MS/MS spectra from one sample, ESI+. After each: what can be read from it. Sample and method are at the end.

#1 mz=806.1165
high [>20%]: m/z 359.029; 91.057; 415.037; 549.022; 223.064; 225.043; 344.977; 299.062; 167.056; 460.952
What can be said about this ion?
Reads as siloxane background ion. (p = 0.95). RT = 703 s

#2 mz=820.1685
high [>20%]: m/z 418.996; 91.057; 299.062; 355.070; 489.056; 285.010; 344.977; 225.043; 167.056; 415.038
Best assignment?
Reads as siloxane background ion. (p = 0.95). RT = 671 s

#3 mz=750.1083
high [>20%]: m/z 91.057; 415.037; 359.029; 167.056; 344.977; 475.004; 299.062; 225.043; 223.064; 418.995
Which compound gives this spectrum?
Reads as siloxane background ion. (p = 0.95). RT = 673 s

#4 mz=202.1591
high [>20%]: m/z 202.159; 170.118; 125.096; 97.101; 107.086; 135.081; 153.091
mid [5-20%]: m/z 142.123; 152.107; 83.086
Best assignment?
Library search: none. No formula scored well. Fragments with one fitting formula: 107.086 C8H11+, 97.101 C7H13+, 83.086 C6H11+. RT = 341 s

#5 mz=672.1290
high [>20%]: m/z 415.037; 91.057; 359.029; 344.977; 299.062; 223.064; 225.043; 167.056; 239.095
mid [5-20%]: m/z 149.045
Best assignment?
Reads as siloxane background ion. (p = 0.95). RT = 766 s

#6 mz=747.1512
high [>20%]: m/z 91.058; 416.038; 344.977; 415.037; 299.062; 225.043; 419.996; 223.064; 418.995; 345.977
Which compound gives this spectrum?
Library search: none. No formula scored well. RT = 710 s

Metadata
Source given for the study: environmental samples
MS platform: Q Exactive
Study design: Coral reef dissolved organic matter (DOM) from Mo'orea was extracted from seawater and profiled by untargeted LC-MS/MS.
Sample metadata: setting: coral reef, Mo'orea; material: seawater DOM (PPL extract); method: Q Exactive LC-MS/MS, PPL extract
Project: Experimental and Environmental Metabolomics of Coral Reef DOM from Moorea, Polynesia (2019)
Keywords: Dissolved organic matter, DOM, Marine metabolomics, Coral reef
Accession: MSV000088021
